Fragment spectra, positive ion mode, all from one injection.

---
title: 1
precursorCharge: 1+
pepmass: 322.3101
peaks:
- [69.070, 1, "C5H9+"]
- [72.081, 1]
- [81.070, 1]
- [86.097, 17, "C5H12N+"]
- [95.086, 1, "C7H11+"]
- [100.112, 1]
- [196.206, 24, "C13H26N+"]
- [210.221, 2, "C14H28N+"]
- [220.962, 1]
- [220.987, 1]
- [222.221, 1, "C15H28N+"]
- [259.169, 1]
- [287.163, 1]
- [290.183, 1]
- [305.175, 2]
- [322.310, 100, "precursor"]
Interpretation: Tentative composition C21H40NO+. This scan alone may not settle the call. Estimated probability 0.78. Retention time: 490 s.

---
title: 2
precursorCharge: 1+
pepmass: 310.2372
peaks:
- [57.070, 3, "C4H9+"]
- [73.065, 2]
- [93.070, 2]
- [95.086, 3, "C7H11+"]
- [100.076, 2]
- [107.086, 2, "C8H11+"]
- [109.101, 9, "C8H13+"]
- [121.101, 7, "C9H13+"]
- [133.101, 2]
- [135.081, 4, "C9H11O+"]
- [137.096, 5, "C9H13O+"]
- [138.128, 37, "C9H16N+"]
- [139.075, 4, "C8H11O2+"]
- [140.107, 5, "C8H14NO+"]
- [149.132, 4, "C11H17+"]
- [151.111, 2]
- [151.148, 4, "C11H19+"]
- [154.122, 3, "C9H16NO+"]
- [167.143, 3, "C11H19O+"]
- [170.117, 2]
- [172.133, 4, "C9H18NO2+"]
- [191.143, 4, "C13H19O+"]
- [193.159, 5, "C13H21O+"]
- [195.138, 60, "C12H19O2+"]
- [215.981, 10]
- [215.994, 9]
- [237.148, 4, "C14H21O3+"]
- [264.195, 2]
- [269.174, 44]
- [292.198, 3]
- [292.227, 5, "C18H30NO2+"]
- [310.237, 100, "precursor"]
Interpretation: Tentative composition C18H32NO3+. This scan alone may not settle the call. Estimated probability 0.85. Retention time: 554 s.

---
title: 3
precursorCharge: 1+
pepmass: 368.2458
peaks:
- [57.071, 6, "C4H9+"]
- [71.086, 6, "C5H11+"]
- [81.070, 4, "C6H9+"]
- [85.102, 3]
- [88.076, 7, "C4H10NO+"]
- [95.086, 4, "C7H11+"]
- [99.081, 4, "C6H11O+"]
- [106.087, 21, "C4H12NO2+"]
- [107.086, 5, "C8H11+"]
- [122.104, 3]
- [133.101, 4, "C10H13+"]
- [149.059, 3]
- [154.203, 3]
- [155.106, 3]
- [159.117, 3]
- [168.032, 6, "C4H10NO4S+"]
- [186.043, 28, "C4H12NO5S+"]
- [220.958, 13]
- [220.974, 5]
- [220.986, 9]
- [220.996, 6]
- [221.006, 3]
- [273.147, 3]
- [288.289, 85, "C17H38NO2+"]
- [315.159, 3]
- [319.154, 4]
- [327.156, 8]
- [333.168, 8]
- [333.205, 4]
- [350.237, 4, "C17H36NO4S+"]
- [351.179, 8]
- [351.215, 6]
- [368.246, 100, "precursor"]
Interpretation: Tentative composition C17H38NO5S+. Estimated probability 0.72. Retention time: 532 s.

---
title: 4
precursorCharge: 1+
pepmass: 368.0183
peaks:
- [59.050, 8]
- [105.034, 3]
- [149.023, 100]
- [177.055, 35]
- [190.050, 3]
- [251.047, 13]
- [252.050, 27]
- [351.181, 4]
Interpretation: Small ions: 59.050 C3H7O+. No confident formula. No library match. Retention time: 506 s.

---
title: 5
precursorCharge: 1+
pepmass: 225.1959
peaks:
- [57.034, 1]
- [61.040, 2]
- [81.070, 1, "C6H9+"]
- [83.086, 3, "C6H11+"]
- [85.065, 1]
- [93.070, 1]
- [95.049, 1]
- [95.086, 2, "C7H11+"]
- [100.112, 24, "C6H14N+"]
- [105.070, 1, "C8H9+"]
- [107.086, 1, "C8H11+"]
- [109.065, 2, "C7H9O+"]
- [109.101, 2, "C8H13+"]
- [119.086, 1, "C9H11+"]
- [121.101, 1, "C9H13+"]
- [123.080, 1, "C8H11O+"]
- [133.101, 2, "C10H13+"]
- [135.117, 1, "C10H15+"]
- [137.096, 1, "C9H13O+"]
- [143.118, 4, "C7H15N2O+"]
- [147.117, 3, "C11H15+"]
- [151.075, 1]
- [151.112, 2, "C10H15O+"]
- [161.132, 1, "C12H17+"]
- [165.091, 2]
- [165.127, 5, "C11H17O+"]
- [175.112, 2]
- [179.143, 3, "C12H19O+"]
- [189.127, 1]
- [193.122, 8]
- [197.154, 1]
- [207.138, 5]
- [207.174, 1]
- [217.193, 2]
- [217.207, 1]
- [225.196, 100, "precursor"]
Interpretation: Tentatively Dicyclohexylurea, O=C(NC1CCCCC1)NC1CCCCC1 (C13H24N2O, [M+H]+). Estimated probability 0.69. Retention time: 500 s.
Structure candidates for C13H24N2O [M+H]+, most likely first: Dicyclohexylurea, O=C(NC1CCCCC1)NC1CCCCC1: 69%; not listed: 31%

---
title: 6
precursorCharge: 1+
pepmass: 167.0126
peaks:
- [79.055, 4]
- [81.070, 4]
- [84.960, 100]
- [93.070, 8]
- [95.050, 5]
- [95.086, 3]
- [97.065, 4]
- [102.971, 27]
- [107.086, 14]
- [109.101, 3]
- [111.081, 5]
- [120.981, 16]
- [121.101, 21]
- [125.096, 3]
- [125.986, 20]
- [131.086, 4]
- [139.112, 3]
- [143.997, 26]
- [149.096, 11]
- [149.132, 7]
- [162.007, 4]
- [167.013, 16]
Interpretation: Likely inorganic or metal-containing ion. This scan alone may not settle the call. Estimated probability 0.78. Retention time: 555 s.

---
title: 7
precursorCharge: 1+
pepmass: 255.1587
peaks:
- [69.071, 16, "C5H9+"]
- [83.086, 11, "C6H11+"]
- [85.065, 11, "C5H9O+"]
- [95.086, 23, "C7H11+"]
- [107.086, 26, "C8H11+"]
- [109.101, 46, "C8H13+"]
- [111.081, 12, "C7H11O+"]
- [113.060, 14, "C6H9O2+"]
- [121.101, 23, "C9H13+"]
- [123.117, 10, "C9H15+"]
- [125.060, 14, "C7H9O2+"]
- [135.117, 20, "C10H15+"]
- [137.096, 12, "C9H13O+"]
- [141.000, 16]
- [149.132, 12, "C11H17+"]
- [151.112, 9, "C10H15O+"]
- [158.027, 17]
- [159.117, 10, "C12H15+"]
- [161.132, 17, "C12H17+"]
- [163.148, 8, "C12H19+"]
- [175.148, 11, "C13H19+"]
- [177.127, 27, "C12H17O+"]
- [177.164, 28, "C13H21+"]
- [179.143, 19, "C12H19O+"]
- [191.143, 8, "C13H19O+"]
- [191.179, 49]
- [195.138, 41, "C12H19O2+"]
- [201.164, 8]
- [205.122, 10, "C13H17O2+"]
- [214.090, 13]
- [216.879, 8]
- [216.892, 8]
- [219.138, 20, "C14H19O2+"]
- [219.174, 41]
- [237.185, 100]
- [255.159, 11, "precursor"]
Interpretation: C14H23O4+; most likely C14H22O4 as [M+H]+. No structure assigned. Estimated probability 0.71. Retention time: 518 s.

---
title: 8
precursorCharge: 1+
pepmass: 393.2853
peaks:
- [67.055, 13, "C5H7+"]
- [81.070, 19, "C6H9+"]
- [93.070, 20, "C7H9+"]
- [95.086, 23, "C7H11+"]
- [107.086, 22, "C8H11+"]
- [109.065, 18, "C7H9O+"]
- [109.101, 23, "C8H13+"]
- [119.086, 21, "C9H11+"]
- [121.101, 21, "C9H13+"]
- [123.080, 21, "C8H11O+"]
- [123.117, 15, "C9H15+"]
- [133.101, 14, "C10H13+"]
- [137.096, 13, "C9H13O+"]
- [145.101, 18, "C11H13+"]
- [159.117, 17, "C12H15+"]
- [171.117, 16, "C13H15+"]
- [175.112, 16, "C12H15O+"]
- [179.106, 20, "C11H15O2+"]
- [191.107, 14, "C12H15O2+"]
- [193.123, 15, "C12H17O2+"]
- [199.111, 12, "C12H13N3+•"]
- [211.148, 13, "C16H19+"]
- [211.169, 13, "C13H23O2+"]
- [213.127, 17, "C15H17O+"]
- [219.185, 33]
- [219.198, 62, "C15H25N+•"]
- [269.154, 13]
- [311.164, 12]
- [333.169, 17]
- [343.190, 16]
- [357.168, 12]
- [357.207, 18]
- [361.163, 14]
- [375.180, 16]
- [375.216, 30]
- [376.259, 100, "C21H34N3O3+"]
Interpretation: Tentative composition C21H37N4O3+. This ion alone may not settle the call. Estimated probability 0.55. Retention time: 528 s.

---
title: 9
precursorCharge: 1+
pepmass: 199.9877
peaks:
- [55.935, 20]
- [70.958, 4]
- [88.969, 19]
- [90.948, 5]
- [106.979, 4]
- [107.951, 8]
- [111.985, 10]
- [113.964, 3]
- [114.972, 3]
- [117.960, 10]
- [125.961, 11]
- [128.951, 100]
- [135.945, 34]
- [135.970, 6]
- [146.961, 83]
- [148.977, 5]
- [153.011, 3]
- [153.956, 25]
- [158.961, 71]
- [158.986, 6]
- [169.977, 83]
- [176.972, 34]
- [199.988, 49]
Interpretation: Likely inorganic or metal-containing ion. Estimated probability 0.80. Retention time: 551 s.

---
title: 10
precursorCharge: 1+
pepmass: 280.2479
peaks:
- [57.071, 9, "C4H9+"]
- [71.086, 14, "C5H11+"]
- [89.060, 53]
- [107.071, 4, "C4H11O3+"]
- [133.086, 10]
- [151.096, 100, "C6H15O4+"]
- [248.164, 5]
- [263.221, 16, "C14H31O4+"]
Interpretation: Tentatively 2-[2-(2-octoxyethoxy)ethoxy]ethanol, CCCCCCCCOCCOCCOCCO (C14H30O4, [M+NH4]+). Class: Organooxygen compounds. Estimated probability 0.58. Retention time: 540 s.
Structure candidates for C14H30O4 [M+NH4]+, most likely first: 2-[2-(2-octoxyethoxy)ethoxy]ethanol, CCCCCCCCOCCOCCOCCO: 58%; 2-[2-[2-(2-ethylhexoxy)ethoxy]ethoxy]ethanol, CCCCC(CC)COCCOCCOCCO: 3%; not listed: 39%

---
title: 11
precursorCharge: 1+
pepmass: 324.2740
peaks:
- [57.071, 13, "C4H9+"]
- [59.050, 100, "C3H7O+"]
- [81.070, 5, "C6H9+"]
- [109.065, 3]
- [109.102, 4, "C8H13+"]
- [115.112, 23, "C7H15O+"]
- [117.091, 11, "C6H13O2+"]
- [155.107, 4, "C9H15O2+"]
- [161.096, 4]
- [173.154, 28, "C10H21O2+"]
- [179.107, 7]
- [207.102, 6]
- [233.153, 7]
- [238.144, 5]
- [239.127, 6]
- [274.188, 18]
- [289.179, 4]
- [306.178, 4]
- [307.191, 5]
- [307.247, 26, "C16H35O5+"]
- [324.272, 9, "precursor"]
Interpretation: C16H38NO5+; most likely C16H34O5 as [M+NH4]+. No structure assigned. Class: Organooxygen compounds. Estimated probability 0.93. Retention time: 519 s.
Structure candidates for C16H34O5 [M+NH4]+, most likely first: CCCCOCC(C)OCC(C)OCC(C)OCC(C)O: 30%; 3-[3-[3-(3-butoxypropoxy)propoxy]propoxy]propan-1-ol, CCCCOCCCOCCCOCCCOCCCO: 21%; 2-[2-[2-(2-butoxypropoxy)propoxy]propoxy]propan-1-ol, CCCCOC(C)COC(C)COC(C)COC(C)CO: 7%; not listed: 42%

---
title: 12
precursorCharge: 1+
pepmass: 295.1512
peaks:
- [57.071, 4, "C4H9+"]
- [67.055, 2, "C5H7+"]
- [69.071, 5, "C5H9+"]
- [81.070, 6, "C6H9+"]
- [83.086, 6, "C6H11+"]
- [93.070, 3, "C7H9+"]
- [95.050, 6, "C6H7O+"]
- [95.086, 7, "C7H11+"]
- [97.102, 5, "C7H13+"]
- [105.070, 2, "C8H9+"]
- [107.086, 3, "C8H11+"]
- [109.065, 5, "C7H9O+"]
- [109.101, 5, "C8H13+"]
- [119.086, 4, "C9H11+"]
- [121.101, 4, "C9H13+"]
- [123.081, 3, "C8H11O+"]
- [123.117, 3, "C9H15+"]
- [133.101, 4, "C10H13+"]
- [135.117, 4, "C10H15+"]
- [147.117, 4, "C11H15+"]
- [149.133, 2, "C11H17+"]
- [161.132, 4, "C12H17+"]
- [171.138, 5, "C10H19O2+"]
- [172.141, 13]
- [175.148, 3, "C13H19+"]
- [216.859, 3]
- [216.872, 8]
- [235.133, 3, "C14H19O3+"]
- [245.153, 3]
- [245.226, 8]
- [258.100, 3]
- [263.164, 7]
- [263.237, 7]
- [277.143, 4]
- [277.179, 6]
- [295.151, 100, "precursor"]
Interpretation: C14H24NaO5+; most likely C14H24O5 as [M+Na]+. No structure assigned. This ion alone may not settle the call. Estimated probability 0.93. Retention time: 495 s.

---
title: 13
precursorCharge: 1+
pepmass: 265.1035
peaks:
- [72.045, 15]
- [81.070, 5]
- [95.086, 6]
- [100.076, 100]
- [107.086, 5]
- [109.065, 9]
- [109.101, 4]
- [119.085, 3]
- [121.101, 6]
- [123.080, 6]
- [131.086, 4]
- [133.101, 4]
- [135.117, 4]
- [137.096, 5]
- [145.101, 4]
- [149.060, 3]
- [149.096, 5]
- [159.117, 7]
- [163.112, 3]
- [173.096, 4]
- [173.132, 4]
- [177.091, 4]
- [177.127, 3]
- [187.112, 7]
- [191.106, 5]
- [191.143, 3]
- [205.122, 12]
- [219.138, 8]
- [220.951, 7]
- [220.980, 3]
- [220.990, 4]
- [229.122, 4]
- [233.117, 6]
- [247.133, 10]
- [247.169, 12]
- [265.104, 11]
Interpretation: Tentative composition C12H18NaO5+. This ion alone may not settle the call. Much of the strong signal is not assigned to this ion. Retention time: 501 s.

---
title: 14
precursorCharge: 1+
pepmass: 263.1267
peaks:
- [81.070, 6, "C6H9+"]
- [95.086, 8, "C7H11+"]
- [105.070, 4, "C8H9+"]
- [107.086, 6, "C8H11+"]
- [109.065, 5, "C7H9O+"]
- [109.101, 6, "C8H13+"]
- [119.086, 6, "C9H11+"]
- [121.101, 8, "C9H13+"]
- [123.081, 5, "C8H11O+"]
- [123.117, 4, "C9H15+"]
- [133.101, 5, "C10H13+"]
- [147.117, 5, "C11H15+"]
- [149.096, 4, "C10H13O+"]
- [157.101, 6, "C12H13+"]
- [159.117, 5, "C12H15+"]
- [161.096, 5, "C11H13O+"]
- [161.132, 5, "C12H17+"]
- [171.117, 4, "C13H15+"]
- [175.075, 4, "C11H11O2+"]
- [175.112, 6, "C12H15O+"]
- [189.091, 4, "C12H13O2+"]
- [189.128, 6, "C13H17O+"]
- [193.050, 15, "C10H9O4+"]
- [199.112, 4, "C14H15O+"]
- [203.070, 4, "C12H11O3+"]
- [203.106, 8, "C13H15O2+"]
- [203.143, 6]
- [217.122, 11, "C14H17O2+"]
- [217.158, 6]
- [220.961, 6]
- [227.143, 5]
- [231.102, 4, "C14H15O3+"]
- [245.117, 8, "C15H17O3+"]
- [245.153, 16]
- [245.226, 10]
- [263.127, 100, "precursor"]
Interpretation: Tentative composition C15H19O4+. Estimated probability 0.87. Retention time: 487 s.

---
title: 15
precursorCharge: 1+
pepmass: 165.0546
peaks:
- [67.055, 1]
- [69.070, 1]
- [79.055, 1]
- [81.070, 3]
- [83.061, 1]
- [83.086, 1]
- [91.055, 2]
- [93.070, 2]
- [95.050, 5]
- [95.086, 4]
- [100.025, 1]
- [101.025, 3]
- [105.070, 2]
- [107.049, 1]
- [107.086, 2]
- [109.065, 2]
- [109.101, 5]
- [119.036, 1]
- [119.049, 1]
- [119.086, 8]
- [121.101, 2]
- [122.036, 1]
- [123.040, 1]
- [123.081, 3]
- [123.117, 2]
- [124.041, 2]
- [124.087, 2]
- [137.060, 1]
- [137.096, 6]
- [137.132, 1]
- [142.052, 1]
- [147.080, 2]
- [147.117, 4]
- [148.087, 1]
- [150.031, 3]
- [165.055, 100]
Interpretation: The ion is C9H9O3+. Retention time: 553 s.

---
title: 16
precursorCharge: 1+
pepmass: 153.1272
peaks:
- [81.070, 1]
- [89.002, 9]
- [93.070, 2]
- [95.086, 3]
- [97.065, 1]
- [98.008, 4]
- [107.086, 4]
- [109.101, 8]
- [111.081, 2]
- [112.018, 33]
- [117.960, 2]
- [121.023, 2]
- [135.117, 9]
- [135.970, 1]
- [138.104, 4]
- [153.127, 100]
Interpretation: C10H17O+; most likely C10H16O as [M+H]+. No structure assigned. Retention time: 526 s.

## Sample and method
Source given for the study: environmental samples
Run details: extract: PPL solid-phase extraction; material: algae extract 45% in marine DOM; method: laboratory 8
Title: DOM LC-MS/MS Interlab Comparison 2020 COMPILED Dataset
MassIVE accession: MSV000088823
